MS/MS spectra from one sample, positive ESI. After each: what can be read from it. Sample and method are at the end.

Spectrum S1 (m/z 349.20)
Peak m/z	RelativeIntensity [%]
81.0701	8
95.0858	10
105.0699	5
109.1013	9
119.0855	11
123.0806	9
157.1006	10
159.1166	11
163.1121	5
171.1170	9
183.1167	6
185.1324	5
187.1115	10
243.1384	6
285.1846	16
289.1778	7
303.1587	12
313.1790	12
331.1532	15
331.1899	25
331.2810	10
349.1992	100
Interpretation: Low-mass fragments fit 171.1170 C13H15+, 163.1121 C11H15O+, 159.1166 C12H15+, 157.1006 C12H13+, 123.0806 C8H11O+, 119.0855 C9H11+, 109.1013 C8H13+, 105.0699 C8H9+, 95.0858 C7H11+, 81.0701 C6H9+. Retention time: 7.9 min.

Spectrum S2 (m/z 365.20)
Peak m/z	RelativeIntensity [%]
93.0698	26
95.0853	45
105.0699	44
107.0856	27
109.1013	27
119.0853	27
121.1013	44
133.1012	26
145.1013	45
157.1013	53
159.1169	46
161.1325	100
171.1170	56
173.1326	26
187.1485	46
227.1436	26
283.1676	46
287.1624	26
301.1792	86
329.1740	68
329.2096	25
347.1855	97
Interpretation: Low-mass fragments fit 173.1326 C13H17+, 171.1170 C13H15+, 161.1325 C12H17+, 159.1169 C12H15+, 157.1013 C12H13+, 145.1013 C11H13+, 133.1012 C10H13+, 121.1013 C9H13+, 119.0853 C9H11+, 109.1013 C8H13+, 107.0856 C8H11+, 105.0699 C8H9+, 95.0853 C7H11+, 93.0698 C7H9+. Retention time: 7.9 min.

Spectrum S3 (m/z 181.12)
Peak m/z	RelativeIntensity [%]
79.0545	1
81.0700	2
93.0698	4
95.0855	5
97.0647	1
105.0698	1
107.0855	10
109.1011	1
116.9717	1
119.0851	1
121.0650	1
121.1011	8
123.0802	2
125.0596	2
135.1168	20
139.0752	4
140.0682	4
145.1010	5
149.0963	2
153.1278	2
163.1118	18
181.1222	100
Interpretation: Low-mass fragments fit 123.0802 C8H11O+, 121.0650 C8H9O+, 119.0851 C9H11+, 107.0855 C8H11+. Retention time: 7.9 min.

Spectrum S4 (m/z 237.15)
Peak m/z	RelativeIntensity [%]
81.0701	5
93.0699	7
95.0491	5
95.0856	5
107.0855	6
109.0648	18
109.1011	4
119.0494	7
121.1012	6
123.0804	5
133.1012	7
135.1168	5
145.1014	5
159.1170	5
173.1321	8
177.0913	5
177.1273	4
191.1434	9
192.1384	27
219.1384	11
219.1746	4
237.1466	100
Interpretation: Low-mass fragments fit 173.1321 C13H17+, 159.1170 C12H15+, 145.1014 C11H13+, 135.1168 C10H15+, 133.1012 C10H13+, 123.0804 C8H11O+, 121.1012 C9H13+, 109.1011 C8H13+, 109.0648 C7H9O+, 107.0855 C8H11+, 95.0856 C7H11+, 95.0491 C6H7O+, 93.0699 C7H9+, 81.0701 C6H9+. Retention time: 7.9 min.

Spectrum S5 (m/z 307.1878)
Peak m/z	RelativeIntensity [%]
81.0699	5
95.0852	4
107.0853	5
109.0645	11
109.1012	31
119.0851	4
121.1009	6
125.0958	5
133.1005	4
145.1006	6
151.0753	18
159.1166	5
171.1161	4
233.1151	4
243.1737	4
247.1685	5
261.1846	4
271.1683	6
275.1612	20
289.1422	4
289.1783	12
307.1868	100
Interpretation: Low-mass fragments fit 133.1005 C10H13+, 125.0958 C8H13O+, 121.1009 C9H13+, 109.1012 C8H13+, 107.0853 C8H11+, 95.0852 C7H11+, 81.0699 C6H9+. Retention time: 7.9 min.

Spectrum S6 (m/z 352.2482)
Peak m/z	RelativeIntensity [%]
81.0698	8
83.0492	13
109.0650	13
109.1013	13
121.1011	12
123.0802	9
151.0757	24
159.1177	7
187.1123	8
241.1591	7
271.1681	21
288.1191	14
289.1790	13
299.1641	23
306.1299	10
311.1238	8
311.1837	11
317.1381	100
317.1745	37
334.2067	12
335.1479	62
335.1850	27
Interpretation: Low-mass fragments fit 151.0757 C9H11O2+, 123.0802 C8H11O+, 121.1011 C9H13+, 109.1013 C8H13+, 109.0650 C7H9O+, 83.0492 C5H7O+, 81.0698 C6H9+. Retention time: 7.9 min.

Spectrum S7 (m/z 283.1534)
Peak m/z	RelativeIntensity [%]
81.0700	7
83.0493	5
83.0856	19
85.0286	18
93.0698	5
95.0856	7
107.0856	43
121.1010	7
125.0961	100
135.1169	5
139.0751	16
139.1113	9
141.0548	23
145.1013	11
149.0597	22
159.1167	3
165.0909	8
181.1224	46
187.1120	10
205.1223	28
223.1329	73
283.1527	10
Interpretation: Low-mass fragments fit 145.1013 C11H13+, 141.0548 C7H9O3+, 125.0961 C8H13O+, 121.1010 C9H13+, 107.0856 C8H11+, 95.0856 C7H11+, 93.0698 C7H9+, 85.0286 C4H5O2+, 83.0856 C6H11+, 83.0493 C5H7O+, 81.0700 C6H9+. Retention time: 8.0 min.

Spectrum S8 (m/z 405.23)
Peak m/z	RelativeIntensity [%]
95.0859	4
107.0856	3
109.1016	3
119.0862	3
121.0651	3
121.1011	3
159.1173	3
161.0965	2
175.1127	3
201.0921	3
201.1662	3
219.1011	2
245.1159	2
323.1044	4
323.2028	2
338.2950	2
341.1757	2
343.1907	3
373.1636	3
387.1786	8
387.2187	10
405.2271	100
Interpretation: Low-mass fragments fit 159.1173 C12H15+, 121.1011 C9H13+, 121.0651 C8H9O+, 119.0862 C9H11+, 109.1016 C8H13+, 107.0856 C8H11+, 95.0859 C7H11+. Retention time: 8.0 min.

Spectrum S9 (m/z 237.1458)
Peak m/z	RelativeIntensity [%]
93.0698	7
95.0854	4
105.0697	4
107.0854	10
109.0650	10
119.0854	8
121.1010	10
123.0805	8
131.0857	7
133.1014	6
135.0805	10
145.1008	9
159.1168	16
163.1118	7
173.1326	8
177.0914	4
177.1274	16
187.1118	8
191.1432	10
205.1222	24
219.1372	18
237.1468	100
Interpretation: Low-mass fragments fit 163.1118 C11H15O+, 95.0854 C7H11+. Retention time: 8.0 min.

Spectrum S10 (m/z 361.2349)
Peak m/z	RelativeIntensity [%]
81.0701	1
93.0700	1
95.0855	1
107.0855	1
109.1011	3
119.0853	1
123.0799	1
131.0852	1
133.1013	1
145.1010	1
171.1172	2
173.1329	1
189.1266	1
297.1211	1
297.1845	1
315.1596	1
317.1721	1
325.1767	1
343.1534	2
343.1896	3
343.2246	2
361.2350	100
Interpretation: Low-mass fragments fit 145.1010 C11H13+, 133.1013 C10H13+, 131.0852 C10H11+, 119.0853 C9H11+, 109.1011 C8H13+, 107.0855 C8H11+, 95.0855 C7H11+, 93.0700 C7H9+, 81.0701 C6H9+. Retention time: 8.0 min.

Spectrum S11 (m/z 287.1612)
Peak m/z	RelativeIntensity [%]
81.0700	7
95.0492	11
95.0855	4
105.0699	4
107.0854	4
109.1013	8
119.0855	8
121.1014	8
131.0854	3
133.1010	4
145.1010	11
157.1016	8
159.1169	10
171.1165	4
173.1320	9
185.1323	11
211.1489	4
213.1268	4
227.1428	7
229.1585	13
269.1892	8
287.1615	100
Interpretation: Low-mass fragments fit 173.1320 C13H17+, 159.1169 C12H15+, 145.1010 C11H13+, 133.1010 C10H13+, 131.0854 C10H11+, 121.1014 C9H13+, 119.0855 C9H11+, 109.1013 C8H13+, 107.0854 C8H11+, 105.0699 C8H9+, 95.0855 C7H11+, 95.0492 C6H7O+, 81.0700 C6H9+. Retention time: 8.0 min.

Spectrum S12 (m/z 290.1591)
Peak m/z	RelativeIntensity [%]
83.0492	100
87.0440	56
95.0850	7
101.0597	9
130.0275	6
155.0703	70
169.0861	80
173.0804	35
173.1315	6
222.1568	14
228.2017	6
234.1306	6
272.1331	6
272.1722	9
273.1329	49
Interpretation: Low-mass fragments fit 155.0703 C8H11O3+, 101.0597 C5H9O2+, 95.0850 C7H11+, 87.0440 C4H7O2+, 83.0492 C5H7O+. Retention time: 8.0 min.

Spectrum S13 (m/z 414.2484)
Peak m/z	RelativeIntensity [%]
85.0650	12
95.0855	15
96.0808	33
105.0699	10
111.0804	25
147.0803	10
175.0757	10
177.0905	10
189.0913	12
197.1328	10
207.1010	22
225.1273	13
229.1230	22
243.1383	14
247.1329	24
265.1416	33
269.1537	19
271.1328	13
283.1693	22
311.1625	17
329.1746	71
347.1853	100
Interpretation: Low-mass fragments fit 111.0804 C7H11O+, 105.0699 C8H9+, 96.0808 C6H10N+, 95.0855 C7H11+, 85.0650 C5H9O+. Retention time: 8.0 min.

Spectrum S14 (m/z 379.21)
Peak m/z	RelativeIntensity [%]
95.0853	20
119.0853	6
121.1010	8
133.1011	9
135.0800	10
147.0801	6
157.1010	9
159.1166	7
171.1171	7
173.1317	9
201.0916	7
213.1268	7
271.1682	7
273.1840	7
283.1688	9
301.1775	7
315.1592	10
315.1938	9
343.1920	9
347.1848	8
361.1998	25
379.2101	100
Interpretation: Low-mass fragments fit 171.1171 C13H15+, 159.1166 C12H15+, 157.1010 C12H13+, 133.1011 C10H13+, 121.1010 C9H13+, 119.0853 C9H11+, 95.0853 C7H11+. Retention time: 8.0 min.

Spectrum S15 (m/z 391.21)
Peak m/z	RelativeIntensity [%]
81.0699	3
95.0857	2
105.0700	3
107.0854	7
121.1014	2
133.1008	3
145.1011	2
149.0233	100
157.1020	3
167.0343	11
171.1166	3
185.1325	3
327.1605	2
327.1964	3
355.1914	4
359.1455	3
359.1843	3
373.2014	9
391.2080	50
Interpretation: Low-mass fragments fit 107.0854 C8H11+. Retention time: 8.0 min.

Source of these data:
Source given for the study: environmental samples
Mass spectrometer: Q Exactive
Study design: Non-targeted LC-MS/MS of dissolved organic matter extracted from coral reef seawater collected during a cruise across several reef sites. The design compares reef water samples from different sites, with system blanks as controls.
Run details: material: coral reef seawater dissolved organic matter; setting: coral reef; extract: PPL solid phase extraction
Data set: Coral Reef DOM - HRAMP
Keywords: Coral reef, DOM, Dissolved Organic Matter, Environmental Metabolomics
